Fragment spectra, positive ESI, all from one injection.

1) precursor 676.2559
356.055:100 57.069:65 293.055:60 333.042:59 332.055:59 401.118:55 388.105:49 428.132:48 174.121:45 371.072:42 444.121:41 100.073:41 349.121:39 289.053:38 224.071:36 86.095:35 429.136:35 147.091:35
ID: Small ions: 86.095 C5H12N+, 57.069 C4H9+. Often a marker: 86.095 (leucine or isoleucine immonium); isomers are possible. No formula scored well. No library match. Observed at 2.2 min.

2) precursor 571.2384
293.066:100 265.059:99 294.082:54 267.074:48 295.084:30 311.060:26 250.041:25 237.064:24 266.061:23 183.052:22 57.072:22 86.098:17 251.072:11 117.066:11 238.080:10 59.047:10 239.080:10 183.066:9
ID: Small ions: 86.098 C5H12N+, 59.047 C3H7O+. Often a marker: 86.098 (leucine or isoleucine immonium); isomers are possible. No formula scored well. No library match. Observed at 2.3 min.

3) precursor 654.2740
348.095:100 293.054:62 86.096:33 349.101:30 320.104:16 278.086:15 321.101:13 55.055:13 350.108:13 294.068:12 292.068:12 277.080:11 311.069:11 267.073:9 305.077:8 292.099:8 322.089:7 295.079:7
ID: Small ions: 86.096 C5H12N+, 55.055 C4H7+. Often a marker: 86.096 (leucine or isoleucine immonium); isomers are possible. No formula scored well. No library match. Observed at 2.2 min.

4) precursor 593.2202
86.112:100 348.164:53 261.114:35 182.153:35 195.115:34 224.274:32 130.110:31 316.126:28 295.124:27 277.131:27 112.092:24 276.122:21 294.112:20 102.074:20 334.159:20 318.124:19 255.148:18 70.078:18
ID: No formula scored well. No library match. Observed at 2.2 min.

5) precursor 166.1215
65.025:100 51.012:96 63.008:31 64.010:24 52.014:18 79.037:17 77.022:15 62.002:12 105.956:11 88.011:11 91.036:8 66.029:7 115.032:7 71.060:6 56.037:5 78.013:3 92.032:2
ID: No formula scored well. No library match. Observed at 0.8 min.

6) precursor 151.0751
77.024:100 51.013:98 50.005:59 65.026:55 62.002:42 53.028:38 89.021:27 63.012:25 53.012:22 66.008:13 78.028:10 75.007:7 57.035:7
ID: No formula scored well. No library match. Observed at 1.2 min.

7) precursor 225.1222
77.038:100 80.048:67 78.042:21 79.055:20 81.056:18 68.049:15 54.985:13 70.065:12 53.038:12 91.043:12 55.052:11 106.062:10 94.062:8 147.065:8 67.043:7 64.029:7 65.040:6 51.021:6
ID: Ion C11H17N2O3+, likely [M+H]+ of C11H16N2O3; structure open. Observed at 0.7 min.
Assigned peaks: 53.038 = C4H5+ (loss of C7H12N2O3) | 65.040 = C5H5+ (loss of C6H12N2O3) | 68.049 = C4H6N+ (loss of C7H11NO3) | 70.065 = C4H8N+ (loss of C7H9NO3) | 77.038 = C6H5+ (loss of C5H12N2O3) | 79.055 = C6H7+ (loss of C5H10N2O3) | 80.048 = C5H6N+ (loss of C6H11NO3)

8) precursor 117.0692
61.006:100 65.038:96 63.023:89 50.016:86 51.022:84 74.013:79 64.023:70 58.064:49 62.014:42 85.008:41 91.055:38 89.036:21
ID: Ion formula probably C9H9+. Observed at 1.6 min.
Assigned peaks: 51.022 = C4H3+ (loss of C5H6) | 63.023 = C5H3+ (loss of C4H6) | 65.038 = C5H5+ (loss of C4H4) | 91.055 = C7H7+ (loss of C2H2)

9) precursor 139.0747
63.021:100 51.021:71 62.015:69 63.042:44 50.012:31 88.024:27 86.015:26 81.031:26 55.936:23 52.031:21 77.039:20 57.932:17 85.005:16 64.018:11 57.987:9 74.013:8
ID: Ion formula probably C8H11O2+. Observed at 1.1 min.

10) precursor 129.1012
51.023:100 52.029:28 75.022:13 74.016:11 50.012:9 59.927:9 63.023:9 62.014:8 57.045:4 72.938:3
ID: Ion formula probably C6H13N2O+. A better scan would help confirm this. Observed at 0.8 min.
Assigned peaks: 51.023 = C4H3+ (loss of C2H10N2O) | 57.045 = C2H5N2+ (loss of C4H8O) | 63.023 = C5H3+ (loss of CH10N2O)

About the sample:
Organism or sample type: Antarctic bacteria
MS platform: Agilent QTOF
Sample metadata: medium: YES
Title: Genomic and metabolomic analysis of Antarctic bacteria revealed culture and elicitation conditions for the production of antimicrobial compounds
